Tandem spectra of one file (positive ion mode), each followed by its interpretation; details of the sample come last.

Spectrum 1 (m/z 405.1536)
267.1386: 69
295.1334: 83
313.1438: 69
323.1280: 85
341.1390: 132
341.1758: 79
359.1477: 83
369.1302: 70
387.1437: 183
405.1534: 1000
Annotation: Tentative composition C21H25O8+. A better scan would help confirm this. RT = 309 s.
Annotated peaks: 267.1386: C18H19O2+; 295.1334: C19H19O3+; 313.1438: C19H21O4+ loss of C2H4O4; 323.1280: C20H19O4+ loss of CH6O4; 341.1390: C20H21O5+ loss of CH2O2 + H2O; 387.1437: C21H23O7+ loss of H2O; 405.1534: C21H25O8+ precursor

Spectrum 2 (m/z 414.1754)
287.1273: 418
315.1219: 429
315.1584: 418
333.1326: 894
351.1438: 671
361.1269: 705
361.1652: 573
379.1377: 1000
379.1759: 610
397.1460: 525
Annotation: C19H28NO9+; most likely C19H24O9 as [M+NH4]+. No structure assigned. RT = 311 s.
Annotated peaks: 287.1273: C17H19O4+; 333.1326: C18H21O6+ loss of CH7NO3; 351.1438: C18H23O7+ loss of CH5NO2

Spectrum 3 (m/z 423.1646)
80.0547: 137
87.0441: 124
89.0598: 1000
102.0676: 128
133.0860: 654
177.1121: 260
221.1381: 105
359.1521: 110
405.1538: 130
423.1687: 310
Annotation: Tentative composition C21H27O9+. RT = 313 s.
Annotated peaks: 87.0441: C4H7O2+; 89.0598: C4H9O2+; 133.0860: C6H13O3+; 177.1121: C8H17O4+; 221.1381: C10H21O5+; 405.1538: C21H25O8+ loss of H2O; 423.1687: C21H27O9+ precursor

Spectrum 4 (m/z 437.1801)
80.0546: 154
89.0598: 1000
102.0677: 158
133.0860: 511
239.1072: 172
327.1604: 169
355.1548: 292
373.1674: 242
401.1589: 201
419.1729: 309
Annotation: Tentative composition C22H29O9+. RT = 319 s.
Annotated peaks: 89.0598: C4H9O2+; 133.0860: C6H13O3+; 239.1072: C16H15O2+; 327.1604: C20H23O4+; 355.1548: C21H23O5+ loss of CH6O4; 401.1589: C22H25O7+ loss of 2 H2O

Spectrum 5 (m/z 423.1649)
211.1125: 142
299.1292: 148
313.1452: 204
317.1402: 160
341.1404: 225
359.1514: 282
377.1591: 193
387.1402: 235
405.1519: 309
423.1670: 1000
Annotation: C21H27O9+; most likely C21H26O9 as [M+H]+. No structure assigned. RT = 320 s

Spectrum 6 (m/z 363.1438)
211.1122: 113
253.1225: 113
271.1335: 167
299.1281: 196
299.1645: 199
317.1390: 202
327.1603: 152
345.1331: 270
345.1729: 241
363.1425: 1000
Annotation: C19H23O7+; most likely C19H22O7 as [M+H]+. No structure assigned. RT = 321 s.
Annotated peaks: 211.1122: C15H15O+; 253.1225: C17H17O2+; 271.1335: C17H19O3+ loss of C2H4O4; 299.1281: C18H19O4+ loss of CH2O2 + H2O; 317.1390: C18H21O5+ loss of CH2O2; 345.1331: C19H21O6+ loss of H2O; 363.1425: C19H23O7+ precursor

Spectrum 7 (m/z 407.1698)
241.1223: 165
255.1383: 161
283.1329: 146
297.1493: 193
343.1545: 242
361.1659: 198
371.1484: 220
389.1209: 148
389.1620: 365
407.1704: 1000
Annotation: C21H27O8+; most likely C21H26O8 as [M+H]+. No structure assigned. RT = 322 s.
Annotated peaks: 241.1223: C16H17O2+; 255.1383: C17H19O2+; 283.1329: C18H19O3+; 297.1493: C19H21O3+; 343.1545: C20H23O5+ loss of CH2O2 + H2O; 361.1659: C20H25O6+ loss of CH2O2; 371.1484: C21H23O6+ loss of 2 H2O; 407.1704: C21H27O8+ precursor

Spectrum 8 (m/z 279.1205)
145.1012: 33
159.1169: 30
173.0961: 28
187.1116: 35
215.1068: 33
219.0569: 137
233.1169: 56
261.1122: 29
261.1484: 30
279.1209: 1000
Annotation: The ion is C13H20NaO5+. Another ion of the same compound would help confirm this. RT = 322 s

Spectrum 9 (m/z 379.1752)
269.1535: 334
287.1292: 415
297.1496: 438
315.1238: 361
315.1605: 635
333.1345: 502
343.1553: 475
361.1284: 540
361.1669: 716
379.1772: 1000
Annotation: C20H27O7+; most likely C20H26O7 as [M+H]+. No structure assigned. RT = 323 s.
Annotated peaks: 269.1535: C18H21O2+; 297.1496: C19H21O3+ loss of CH6O4; 315.1238: C18H19O5+ loss of C2H8O2; 333.1345: C18H21O6+ loss of C2H6O; 343.1553: C20H23O5+ loss of 2 H2O; 379.1772: C20H27O7+ precursor

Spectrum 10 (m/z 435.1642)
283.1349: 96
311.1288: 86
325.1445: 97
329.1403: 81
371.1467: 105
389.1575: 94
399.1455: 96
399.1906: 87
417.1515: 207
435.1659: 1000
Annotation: Tentative composition C22H27O9+. RT = 323 s

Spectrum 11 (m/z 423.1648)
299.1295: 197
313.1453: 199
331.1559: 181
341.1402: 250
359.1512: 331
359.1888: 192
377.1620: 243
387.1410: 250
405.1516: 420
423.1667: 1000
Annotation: The ion is C21H27O9+. A better scan would help confirm this. RT = 326 s

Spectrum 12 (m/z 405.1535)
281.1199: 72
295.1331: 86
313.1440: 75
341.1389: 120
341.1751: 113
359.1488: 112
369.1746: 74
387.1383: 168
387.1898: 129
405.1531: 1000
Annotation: Reads as calcium adduct ion (CaC15H29N2O8+). RT = 328 s

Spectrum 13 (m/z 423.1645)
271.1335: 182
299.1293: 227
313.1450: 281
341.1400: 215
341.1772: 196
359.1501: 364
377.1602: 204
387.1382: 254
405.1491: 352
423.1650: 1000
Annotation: C21H27O9+; most likely C21H26O9 as [M+H]+. No structure assigned. RT = 333 s.
Annotated peaks: 271.1335: C17H19O3+; 359.1501: C20H23O6+ loss of CH2O2 + H2O; 377.1602: C20H25O7+ loss of CH2O2; 423.1650: C21H27O9+ precursor

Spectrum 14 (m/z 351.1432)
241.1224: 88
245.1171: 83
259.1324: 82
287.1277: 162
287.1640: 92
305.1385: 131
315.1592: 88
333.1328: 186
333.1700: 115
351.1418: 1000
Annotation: Neutral losses: H2O to 333.1328, CH2O2 to 305.1385, CH2O2 + H2O to 287.1277. Candidate ion formulas, none certain: C18H23O7+ (80% of fragment height). Top candidate: [M+H]+ of C18H22O7. Under C18H23O7+: peaks explained: 333.1328 C18H21O6+, 305.1385 C17H21O5+, 287.1277 C17H19O4+, 259.1324 C16H19O3+, 245.1171 C15H17O3+, 241.1224 C16H17O2+. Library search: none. RT = 338 s

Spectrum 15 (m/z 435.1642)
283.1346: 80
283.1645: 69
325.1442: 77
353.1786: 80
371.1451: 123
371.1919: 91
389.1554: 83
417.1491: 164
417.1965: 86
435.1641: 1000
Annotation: Tentative composition C22H27O9+. A better scan would help confirm this. RT = 339 s.
Annotated peaks: 325.1442: C20H21O4+; 435.1641: C22H27O9+ precursor

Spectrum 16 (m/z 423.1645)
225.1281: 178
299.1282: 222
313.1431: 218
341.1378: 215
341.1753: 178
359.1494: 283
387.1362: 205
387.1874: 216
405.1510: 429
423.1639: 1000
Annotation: C21H27O9+; most likely C21H26O9 as [M+H]+. No structure assigned. RT = 339 s.
Annotated peaks: 225.1281: C16H17O+; 299.1282: C18H19O4+; 313.1431: C19H21O4+; 341.1378: C20H21O5+ loss of CH6O4; 359.1494: C20H23O6+ loss of CH2O2 + H2O; 423.1639: C21H27O9+ precursor

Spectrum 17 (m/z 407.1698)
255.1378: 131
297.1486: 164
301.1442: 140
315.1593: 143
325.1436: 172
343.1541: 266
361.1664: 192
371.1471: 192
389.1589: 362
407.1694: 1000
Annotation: C21H27O8+; most likely C21H26O8 as [M+H]+. No structure assigned. RT = 340 s.
Annotated peaks: 255.1378: C17H19O2+; 297.1486: C19H21O3+; 301.1442: C18H21O4+; 315.1593: C19H23O4+ loss of C2H4O4; 325.1436: C20H21O4+ loss of CH6O4; 343.1541: C20H23O5+ loss of CH2O2 + H2O; 389.1589: C21H25O7+ loss of H2O; 407.1694: C21H27O8+ precursor

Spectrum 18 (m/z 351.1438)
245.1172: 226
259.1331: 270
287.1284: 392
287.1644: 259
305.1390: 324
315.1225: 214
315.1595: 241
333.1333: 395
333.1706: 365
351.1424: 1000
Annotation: C18H23O7+; most likely C18H22O7 as [M+H]+. No structure assigned. RT = 344 s.
Annotated peaks: 245.1172: C15H17O3+; 259.1331: C16H19O3+ loss of C2H4O4; 287.1284: C17H19O4+ loss of CH2O2 + H2O; 305.1390: C17H21O5+ loss of CH2O2; 315.1225: C18H19O5+ loss of 2 H2O; 333.1333: C18H21O6+ loss of H2O; 351.1424: C18H23O7+ precursor

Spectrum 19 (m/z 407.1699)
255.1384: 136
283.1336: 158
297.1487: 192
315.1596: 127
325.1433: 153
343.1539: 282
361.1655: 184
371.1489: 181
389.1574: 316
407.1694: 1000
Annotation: C21H27O8+; most likely C21H26O8 as [M+H]+. No structure assigned. RT = 346 s.
Annotated peaks: 255.1384: C17H19O2+; 283.1336: C18H19O3+; 297.1487: C19H21O3+; 315.1596: C19H23O4+ loss of C2H4O4; 325.1433: C20H21O4+ loss of CH6O4; 343.1539: C20H23O5+ loss of CH2O2 + H2O; 361.1655: C20H25O6+ loss of CH2O2; 371.1489: C21H23O6+ loss of 2 H2O; 407.1694: C21H27O8+ precursor

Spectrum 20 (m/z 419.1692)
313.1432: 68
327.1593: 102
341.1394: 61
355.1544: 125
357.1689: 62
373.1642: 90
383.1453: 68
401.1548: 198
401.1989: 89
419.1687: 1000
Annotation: The ion is C22H27O8+. RT = 347 s.
Annotated peaks: 313.1432: C19H21O4+; 327.1593: C20H23O4+ loss of C2H4O4; 341.1394: C20H21O5+ loss of C2H6O3; 355.1544: C21H23O5+ loss of CH2O2 + H2O; 373.1642: C21H25O6+ loss of CH2O2; 419.1687: C22H27O8+ precursor

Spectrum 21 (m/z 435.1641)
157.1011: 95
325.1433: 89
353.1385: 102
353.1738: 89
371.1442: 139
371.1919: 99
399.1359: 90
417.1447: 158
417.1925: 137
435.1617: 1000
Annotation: Likely metal adduct ion. RT = 347 s

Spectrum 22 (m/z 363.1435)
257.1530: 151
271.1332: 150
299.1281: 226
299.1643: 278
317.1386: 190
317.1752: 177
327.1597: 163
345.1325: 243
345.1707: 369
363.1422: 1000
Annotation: C19H23O7+; most likely C19H22O7 as [M+H]+. No structure assigned. RT = 348 s.
Annotated peaks: 257.1530: C17H21O2+; 271.1332: C17H19O3+ loss of C2H4O4; 299.1281: C18H19O4+ loss of CH2O2 + H2O; 317.1386: C18H21O5+ loss of CH2O2; 363.1422: C19H23O7+ precursor

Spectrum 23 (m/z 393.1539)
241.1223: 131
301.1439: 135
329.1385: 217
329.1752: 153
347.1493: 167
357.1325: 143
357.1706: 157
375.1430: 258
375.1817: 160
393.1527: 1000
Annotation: C20H25O8+; most likely C20H24O8 as [M+H]+. No structure assigned. RT = 350 s.
Annotated peaks: 241.1223: C16H17O2+; 301.1439: C18H21O4+ loss of C2H4O4; 329.1385: C19H21O5+ loss of CH2O2 + H2O; 347.1493: C19H23O6+ loss of CH2O2; 393.1527: C20H25O8+ precursor

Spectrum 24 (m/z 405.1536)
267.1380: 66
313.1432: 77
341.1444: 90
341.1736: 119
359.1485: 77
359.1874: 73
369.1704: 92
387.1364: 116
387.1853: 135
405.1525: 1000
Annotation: Reads as calcium adduct ion (CaC15H29N2O8+). RT = 351 s

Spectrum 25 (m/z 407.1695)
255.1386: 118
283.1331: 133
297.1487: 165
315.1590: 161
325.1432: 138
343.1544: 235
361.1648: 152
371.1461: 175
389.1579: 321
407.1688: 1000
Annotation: C21H27O8+; most likely C21H26O8 as [M+H]+. No structure assigned. RT = 352 s.
Annotated peaks: 255.1386: C17H19O2+; 283.1331: C18H19O3+; 297.1487: C19H21O3+; 315.1590: C19H23O4+ loss of C2H4O4; 325.1432: C20H21O4+ loss of CH6O4; 343.1544: C20H23O5+ loss of CH2O2 + H2O; 361.1648: C20H25O6+ loss of CH2O2; 407.1688: C21H27O8+ precursor

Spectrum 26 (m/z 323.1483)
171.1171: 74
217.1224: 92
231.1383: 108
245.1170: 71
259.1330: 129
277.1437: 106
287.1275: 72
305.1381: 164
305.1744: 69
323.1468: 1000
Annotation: Neutral losses: H2O to 305.1381, 2 H2O to 287.1275, CH2O2 to 277.1437, CH2O2 + H2O to 259.1330. Candidate ion formulas, none certain: C17H23O6+ (91% of fragment height). Top candidate: [M+H]+ of C17H22O6. Under C17H23O6+: peaks explained: 305.1381 C17H21O5+, 287.1275 C17H19O4+, 277.1437 C16H21O4+, 259.1330 C16H19O3+, 245.1170 C15H17O3+, 231.1383 C15H19O2+, 217.1224 C14H17O2+, 171.1171 C13H15+. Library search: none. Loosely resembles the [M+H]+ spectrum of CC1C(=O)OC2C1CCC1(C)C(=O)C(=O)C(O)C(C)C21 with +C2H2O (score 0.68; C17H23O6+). RT = 353 s

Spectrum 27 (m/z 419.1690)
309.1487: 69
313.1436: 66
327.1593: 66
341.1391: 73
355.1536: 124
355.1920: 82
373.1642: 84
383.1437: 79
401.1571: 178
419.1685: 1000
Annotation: Tentative composition C22H27O8+. RT = 353 s.
Annotated peaks: 309.1487: C20H21O3+; 313.1436: C19H21O4+; 327.1593: C20H23O4+ loss of C2H4O4; 341.1391: C20H21O5+ loss of C2H6O3; 355.1536: C21H23O5+ loss of CH2O2 + H2O; 373.1642: C21H25O6+ loss of CH2O2; 419.1685: C22H27O8+ precursor

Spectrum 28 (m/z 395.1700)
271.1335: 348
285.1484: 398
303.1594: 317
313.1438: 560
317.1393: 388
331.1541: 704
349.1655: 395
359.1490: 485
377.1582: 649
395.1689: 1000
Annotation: C20H27O8+; most likely C20H26O8 as [M+H]+. No structure assigned. RT = 356 s.
Annotated peaks: 271.1335: C17H19O3+; 285.1484: C18H21O3+; 303.1594: C18H23O4+ loss of C2H4O4; 313.1438: C19H21O4+ loss of CH6O4; 317.1393: C18H21O5+ loss of C2H6O3; 331.1541: C19H23O5+ loss of CH2O2 + H2O; 349.1655: C19H25O6+ loss of CH2O2; 359.1490: C20H23O6+ loss of 2 H2O; 395.1689: C20H27O8+ precursor

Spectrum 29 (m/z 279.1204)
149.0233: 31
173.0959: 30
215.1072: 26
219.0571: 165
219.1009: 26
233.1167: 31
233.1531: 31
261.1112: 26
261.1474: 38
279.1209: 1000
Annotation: The ion is C13H20NaO5+. Another ion of the same compound would help confirm this. RT = 359 s

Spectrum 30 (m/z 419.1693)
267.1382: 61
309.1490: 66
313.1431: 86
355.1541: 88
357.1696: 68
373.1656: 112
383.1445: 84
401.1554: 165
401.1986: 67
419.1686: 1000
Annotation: Likely metal adduct ion. RT = 360 s

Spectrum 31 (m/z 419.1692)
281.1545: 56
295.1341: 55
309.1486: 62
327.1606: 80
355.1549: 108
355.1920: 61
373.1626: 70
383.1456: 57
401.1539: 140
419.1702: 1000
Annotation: Likely metal adduct ion. RT = 366 s

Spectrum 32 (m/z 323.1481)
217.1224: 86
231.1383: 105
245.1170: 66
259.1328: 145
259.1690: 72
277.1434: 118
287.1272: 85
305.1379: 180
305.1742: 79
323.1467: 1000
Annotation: Neutral losses: H2O to 305.1379, 2 H2O to 287.1272, CH2O2 to 277.1434, CH2O2 + H2O to 259.1328. Candidate ion formulas, none certain: C17H23O6+ (86% of fragment height). Top candidate: [M+H]+ of C17H22O6. Under C17H23O6+: fragments: 305.1379 C17H21O5+, 287.1272 C17H19O4+, 277.1434 C16H21O4+, 259.1328 C16H19O3+, 245.1170 C15H17O3+, 231.1383 C15H19O2+, 217.1224 C14H17O2+. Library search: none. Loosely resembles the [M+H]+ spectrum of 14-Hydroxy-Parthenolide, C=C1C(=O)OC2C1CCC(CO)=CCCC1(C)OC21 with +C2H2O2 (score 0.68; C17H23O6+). RT = 369 s

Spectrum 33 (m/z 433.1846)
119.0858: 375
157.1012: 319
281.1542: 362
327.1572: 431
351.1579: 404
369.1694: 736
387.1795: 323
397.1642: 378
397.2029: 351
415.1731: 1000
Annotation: Neutral losses: H2O to 415.1731, 2 H2O to 397.1642, CH2O2 to 387.1795, CH2O2 + H2O to 369.1694. Fragments with one fitting formula: 157.1012 C12H13+, 119.0858 C9H11+. Formula: undetermined. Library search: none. RT = 371 s

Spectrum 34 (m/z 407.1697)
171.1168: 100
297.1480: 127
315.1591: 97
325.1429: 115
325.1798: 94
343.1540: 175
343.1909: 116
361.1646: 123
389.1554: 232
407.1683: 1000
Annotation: C21H27O8+; most likely C21H26O8 as [M+H]+. No structure assigned. RT = 372 s.
Annotated peaks: 171.1168: C13H15+; 297.1480: C19H21O3+; 315.1591: C19H23O4+ loss of C2H4O4; 325.1429: C20H21O4+ loss of CH6O4; 343.1540: C20H23O5+ loss of CH2O2 + H2O; 361.1646: C20H25O6+ loss of CH2O2; 407.1683: C21H27O8+ precursor

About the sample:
Source given for the study: environmental samples
Instrument: Q Exactive
Preparation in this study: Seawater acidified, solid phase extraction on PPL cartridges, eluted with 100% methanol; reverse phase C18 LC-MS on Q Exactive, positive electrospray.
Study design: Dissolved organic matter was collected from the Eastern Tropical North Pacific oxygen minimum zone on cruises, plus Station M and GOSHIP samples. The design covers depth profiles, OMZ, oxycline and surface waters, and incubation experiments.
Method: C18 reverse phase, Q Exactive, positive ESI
Extract: solid phase extraction (PPL), methanol
Material: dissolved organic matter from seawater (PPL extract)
Data set: Lab ETNP 2017 and 2018
